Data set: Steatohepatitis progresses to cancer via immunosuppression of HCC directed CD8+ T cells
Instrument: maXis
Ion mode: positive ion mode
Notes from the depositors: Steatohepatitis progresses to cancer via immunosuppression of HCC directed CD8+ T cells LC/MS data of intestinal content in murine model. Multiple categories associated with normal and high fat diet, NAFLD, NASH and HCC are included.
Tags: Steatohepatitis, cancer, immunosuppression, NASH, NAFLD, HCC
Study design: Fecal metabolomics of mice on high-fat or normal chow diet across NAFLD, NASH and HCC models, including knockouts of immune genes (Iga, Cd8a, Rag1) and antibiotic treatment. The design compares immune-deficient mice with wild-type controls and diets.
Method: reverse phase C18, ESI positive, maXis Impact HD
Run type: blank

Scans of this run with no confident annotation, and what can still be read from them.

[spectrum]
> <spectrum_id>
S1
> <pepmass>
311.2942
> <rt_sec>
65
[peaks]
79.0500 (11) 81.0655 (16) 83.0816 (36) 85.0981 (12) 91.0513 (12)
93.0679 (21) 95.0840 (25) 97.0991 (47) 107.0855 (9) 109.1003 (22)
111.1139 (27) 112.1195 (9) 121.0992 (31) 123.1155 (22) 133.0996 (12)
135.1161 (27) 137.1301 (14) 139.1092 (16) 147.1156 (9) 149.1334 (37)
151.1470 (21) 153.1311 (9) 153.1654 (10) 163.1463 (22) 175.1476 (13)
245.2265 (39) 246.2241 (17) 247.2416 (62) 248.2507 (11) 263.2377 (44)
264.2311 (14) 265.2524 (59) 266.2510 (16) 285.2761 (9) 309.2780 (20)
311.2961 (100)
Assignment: Probably FA 18:1 ethyl ester, C20H38O2, as [M+H]+.
Assigned peaks: 95.0840 C7H11+ | 107.0855 C8H11+ | 109.1003 C8H13+ | 123.1155 C9H15+ | 133.0996 C10H13+ | 135.1161 C10H15+ | 147.1156 C11H15+ | 149.1334 C11H17+ | 151.1470 C11H19+ | 153.1654 C11H21+ | 163.1463 C12H19+ | 245.2265 C18H29+ (C2H10O2 lost) | 247.2416 C18H31+ (C2H8O2 lost) | 263.2377 C18H31O+ (C2H8O lost) | 265.2524 C18H33O+ (C2H6O lost) | 285.2761 C18H37O2+ (C2H2 lost) | 311.2961 C20H39O2+ precursor

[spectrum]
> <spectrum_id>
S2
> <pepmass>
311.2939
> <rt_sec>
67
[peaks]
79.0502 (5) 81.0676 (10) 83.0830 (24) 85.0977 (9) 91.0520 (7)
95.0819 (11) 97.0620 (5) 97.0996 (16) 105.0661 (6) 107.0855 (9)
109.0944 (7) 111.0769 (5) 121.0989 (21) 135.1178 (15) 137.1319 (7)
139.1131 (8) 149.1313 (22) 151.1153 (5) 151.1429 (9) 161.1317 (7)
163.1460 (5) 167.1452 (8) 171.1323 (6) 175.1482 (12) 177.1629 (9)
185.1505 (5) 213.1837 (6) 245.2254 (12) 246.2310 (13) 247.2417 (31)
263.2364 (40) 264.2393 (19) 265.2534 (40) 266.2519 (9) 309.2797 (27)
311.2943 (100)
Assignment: Probably FA 18:1 ethyl ester, C20H38O2, as [M+H]+.

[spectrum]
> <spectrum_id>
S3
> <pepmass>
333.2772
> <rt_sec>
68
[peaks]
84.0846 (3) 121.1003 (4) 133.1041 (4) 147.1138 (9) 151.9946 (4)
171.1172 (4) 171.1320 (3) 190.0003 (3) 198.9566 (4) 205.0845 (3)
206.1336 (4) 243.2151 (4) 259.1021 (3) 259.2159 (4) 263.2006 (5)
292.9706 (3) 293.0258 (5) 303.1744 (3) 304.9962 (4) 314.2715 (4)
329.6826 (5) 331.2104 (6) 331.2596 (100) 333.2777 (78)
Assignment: Composition C20H38NaO2+; not identified further. This ion alone may not settle the call.

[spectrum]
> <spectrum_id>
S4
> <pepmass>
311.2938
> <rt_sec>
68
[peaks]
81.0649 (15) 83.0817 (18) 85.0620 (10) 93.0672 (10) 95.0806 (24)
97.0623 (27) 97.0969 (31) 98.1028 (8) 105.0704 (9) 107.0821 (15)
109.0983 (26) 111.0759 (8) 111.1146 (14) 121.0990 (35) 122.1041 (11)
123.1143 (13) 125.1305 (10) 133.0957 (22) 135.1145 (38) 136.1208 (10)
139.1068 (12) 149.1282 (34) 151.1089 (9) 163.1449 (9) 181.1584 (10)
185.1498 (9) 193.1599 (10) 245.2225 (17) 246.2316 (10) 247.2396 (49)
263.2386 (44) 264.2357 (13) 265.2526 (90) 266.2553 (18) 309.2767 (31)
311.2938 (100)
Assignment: Composition C20H39O2+; not identified further. This scan alone may not settle the call. Much of the strong signal is not assigned to this ion.

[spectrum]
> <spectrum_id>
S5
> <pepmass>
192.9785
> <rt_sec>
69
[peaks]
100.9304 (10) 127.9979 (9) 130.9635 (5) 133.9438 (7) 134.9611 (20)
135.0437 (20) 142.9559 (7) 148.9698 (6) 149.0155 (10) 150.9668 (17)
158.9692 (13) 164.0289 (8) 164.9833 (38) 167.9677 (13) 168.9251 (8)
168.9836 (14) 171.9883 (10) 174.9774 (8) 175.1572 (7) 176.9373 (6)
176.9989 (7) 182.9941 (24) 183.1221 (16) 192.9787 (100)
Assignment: Neutral losses: CO to 164.9833, C2H2O to 150.9668. Formula: undetermined. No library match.

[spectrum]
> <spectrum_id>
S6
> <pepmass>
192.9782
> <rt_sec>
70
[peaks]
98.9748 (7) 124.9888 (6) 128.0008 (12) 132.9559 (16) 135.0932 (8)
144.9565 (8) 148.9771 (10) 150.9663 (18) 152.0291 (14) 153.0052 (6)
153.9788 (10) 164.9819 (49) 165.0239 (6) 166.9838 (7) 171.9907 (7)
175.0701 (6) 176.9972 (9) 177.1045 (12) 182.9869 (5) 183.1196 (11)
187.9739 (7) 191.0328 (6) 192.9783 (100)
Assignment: Neutral losses: CO to 164.9819, C2H2O to 150.9663, C2H4O2 to 132.9559. Formula: undetermined. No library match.

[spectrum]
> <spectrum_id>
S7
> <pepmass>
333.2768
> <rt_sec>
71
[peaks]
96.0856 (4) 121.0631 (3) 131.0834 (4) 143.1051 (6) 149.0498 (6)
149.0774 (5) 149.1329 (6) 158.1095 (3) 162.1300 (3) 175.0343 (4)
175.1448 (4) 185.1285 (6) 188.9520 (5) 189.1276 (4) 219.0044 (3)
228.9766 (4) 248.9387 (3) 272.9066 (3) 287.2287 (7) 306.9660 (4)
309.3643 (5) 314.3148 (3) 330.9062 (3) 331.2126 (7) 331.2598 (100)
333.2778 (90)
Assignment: Composition C20H38NaO2+; not identified further. This ion alone may not settle the call.

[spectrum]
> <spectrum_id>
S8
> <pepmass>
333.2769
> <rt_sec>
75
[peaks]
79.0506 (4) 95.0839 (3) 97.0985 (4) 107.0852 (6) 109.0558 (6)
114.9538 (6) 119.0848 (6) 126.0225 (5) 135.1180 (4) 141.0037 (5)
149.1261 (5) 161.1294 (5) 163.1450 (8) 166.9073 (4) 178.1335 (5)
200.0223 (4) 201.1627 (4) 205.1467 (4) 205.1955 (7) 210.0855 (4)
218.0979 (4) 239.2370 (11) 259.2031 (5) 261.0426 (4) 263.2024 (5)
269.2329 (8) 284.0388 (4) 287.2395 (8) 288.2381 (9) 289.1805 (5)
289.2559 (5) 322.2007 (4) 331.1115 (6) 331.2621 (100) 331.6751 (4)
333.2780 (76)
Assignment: Composition C20H38NaO2+; not identified further. This ion alone may not settle the call.

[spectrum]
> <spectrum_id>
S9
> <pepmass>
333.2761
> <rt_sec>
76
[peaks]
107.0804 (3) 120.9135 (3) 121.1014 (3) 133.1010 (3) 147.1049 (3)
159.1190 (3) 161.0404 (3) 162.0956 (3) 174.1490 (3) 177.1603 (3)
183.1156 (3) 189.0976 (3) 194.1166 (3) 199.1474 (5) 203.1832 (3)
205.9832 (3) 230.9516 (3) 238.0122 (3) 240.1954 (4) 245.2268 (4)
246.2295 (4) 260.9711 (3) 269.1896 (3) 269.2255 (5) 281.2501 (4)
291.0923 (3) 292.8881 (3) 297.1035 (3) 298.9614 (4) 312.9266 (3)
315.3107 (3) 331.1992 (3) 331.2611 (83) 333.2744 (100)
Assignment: Composition C20H38NaO2+; not identified further. This ion alone may not settle the call.

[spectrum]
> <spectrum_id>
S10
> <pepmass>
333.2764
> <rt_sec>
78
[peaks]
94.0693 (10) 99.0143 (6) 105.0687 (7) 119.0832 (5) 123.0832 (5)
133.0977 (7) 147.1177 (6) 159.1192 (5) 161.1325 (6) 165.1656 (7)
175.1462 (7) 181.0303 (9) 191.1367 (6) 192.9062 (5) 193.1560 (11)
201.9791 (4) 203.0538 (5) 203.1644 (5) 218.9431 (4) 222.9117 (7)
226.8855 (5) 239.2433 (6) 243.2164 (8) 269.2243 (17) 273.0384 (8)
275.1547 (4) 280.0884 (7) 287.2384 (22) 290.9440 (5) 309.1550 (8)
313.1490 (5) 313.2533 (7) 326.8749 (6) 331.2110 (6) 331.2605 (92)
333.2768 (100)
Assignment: Composition C20H38NaO2+; not identified further. This ion alone may not settle the call.

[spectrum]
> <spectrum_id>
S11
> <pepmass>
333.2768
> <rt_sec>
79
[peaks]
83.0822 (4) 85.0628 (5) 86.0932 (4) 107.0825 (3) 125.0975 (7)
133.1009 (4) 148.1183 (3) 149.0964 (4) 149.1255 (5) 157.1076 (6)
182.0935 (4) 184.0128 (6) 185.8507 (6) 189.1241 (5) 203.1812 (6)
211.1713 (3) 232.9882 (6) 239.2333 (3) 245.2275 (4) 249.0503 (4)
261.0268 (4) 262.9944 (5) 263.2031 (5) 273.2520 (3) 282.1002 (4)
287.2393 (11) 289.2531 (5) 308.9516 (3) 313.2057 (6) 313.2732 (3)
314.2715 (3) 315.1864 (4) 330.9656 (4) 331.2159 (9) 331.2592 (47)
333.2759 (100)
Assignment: Composition C20H38NaO2+; not identified further. This ion alone may not settle the call.

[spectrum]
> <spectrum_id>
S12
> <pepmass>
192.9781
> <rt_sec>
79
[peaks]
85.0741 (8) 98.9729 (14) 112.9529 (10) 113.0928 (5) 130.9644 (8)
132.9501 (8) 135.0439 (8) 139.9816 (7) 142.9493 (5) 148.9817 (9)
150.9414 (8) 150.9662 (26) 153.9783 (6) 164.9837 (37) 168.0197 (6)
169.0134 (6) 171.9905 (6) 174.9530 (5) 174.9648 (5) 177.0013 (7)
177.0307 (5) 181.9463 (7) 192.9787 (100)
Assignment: Tentatively O=C1c2ccsc2-c2sccc21 (C9H4OS2, [M+H]+).

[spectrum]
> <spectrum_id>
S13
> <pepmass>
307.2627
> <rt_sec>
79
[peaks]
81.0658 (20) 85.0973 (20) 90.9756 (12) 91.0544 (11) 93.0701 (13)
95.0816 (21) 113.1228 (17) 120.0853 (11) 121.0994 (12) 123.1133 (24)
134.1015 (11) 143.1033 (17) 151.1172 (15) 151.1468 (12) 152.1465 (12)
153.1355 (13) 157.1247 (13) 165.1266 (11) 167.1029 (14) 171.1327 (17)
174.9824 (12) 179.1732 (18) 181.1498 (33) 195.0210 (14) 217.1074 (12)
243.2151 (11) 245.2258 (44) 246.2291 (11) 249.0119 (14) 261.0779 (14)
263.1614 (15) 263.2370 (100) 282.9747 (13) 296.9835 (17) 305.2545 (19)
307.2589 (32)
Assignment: Ion formula probably C20H35O2+. Much of the strong signal is not assigned to this ion.

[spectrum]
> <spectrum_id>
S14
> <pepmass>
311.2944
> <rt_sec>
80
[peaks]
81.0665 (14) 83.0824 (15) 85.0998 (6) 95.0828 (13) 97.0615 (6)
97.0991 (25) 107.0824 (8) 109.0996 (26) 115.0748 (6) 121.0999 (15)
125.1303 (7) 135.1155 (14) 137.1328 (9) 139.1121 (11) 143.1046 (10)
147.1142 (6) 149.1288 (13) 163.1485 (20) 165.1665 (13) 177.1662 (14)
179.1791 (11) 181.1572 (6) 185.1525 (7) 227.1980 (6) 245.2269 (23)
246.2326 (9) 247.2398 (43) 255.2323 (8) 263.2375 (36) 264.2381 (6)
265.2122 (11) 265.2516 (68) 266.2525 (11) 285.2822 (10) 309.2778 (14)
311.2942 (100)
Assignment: Probably FA 18:1 ethyl ester, C20H38O2, as [M+H]+.
Assigned peaks: 85.0998 C6H13+ | 109.0996 C8H13+ | 115.0748 C6H11O2+ | 121.0999 C9H13+ | 135.1155 C10H15+ | 137.1328 C10H17+ | 139.1121 C9H15O+ | 163.1485 C12H19+ | 179.1791 C13H23+ | 181.1572 C12H21O+ | 185.1525 C11H21O2+ | 227.1980 C14H27O2+ (C6H12 lost) | 245.2269 C18H29+ (C2H10O2 lost) | 247.2398 C18H31+ (C2H8O2 lost) | 255.2323 C16H31O2+ (C4H8 lost) | 263.2375 C18H31O+ (C2H8O lost) | 265.2516 C18H33O+ (C2H6O lost) | 311.2942 C20H39O2+ precursor

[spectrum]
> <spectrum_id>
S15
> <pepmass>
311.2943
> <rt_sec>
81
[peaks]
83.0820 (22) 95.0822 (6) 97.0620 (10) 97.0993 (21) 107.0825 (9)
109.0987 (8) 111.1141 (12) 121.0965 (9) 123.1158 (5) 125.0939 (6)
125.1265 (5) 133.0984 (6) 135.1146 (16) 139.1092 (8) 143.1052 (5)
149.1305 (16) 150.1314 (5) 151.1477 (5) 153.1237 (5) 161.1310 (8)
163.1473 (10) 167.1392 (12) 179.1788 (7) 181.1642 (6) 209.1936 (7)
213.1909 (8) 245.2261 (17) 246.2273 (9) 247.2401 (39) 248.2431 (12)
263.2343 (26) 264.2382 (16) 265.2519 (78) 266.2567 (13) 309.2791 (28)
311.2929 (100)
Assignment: Composition C20H39O2+; not identified further. This scan alone may not settle the call.

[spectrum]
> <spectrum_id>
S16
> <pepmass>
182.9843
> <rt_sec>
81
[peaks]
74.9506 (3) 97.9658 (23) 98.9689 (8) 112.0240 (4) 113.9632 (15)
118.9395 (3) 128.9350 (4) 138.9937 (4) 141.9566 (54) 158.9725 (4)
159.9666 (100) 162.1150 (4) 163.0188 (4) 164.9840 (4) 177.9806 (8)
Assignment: Likely inorganic or metal-containing ion.
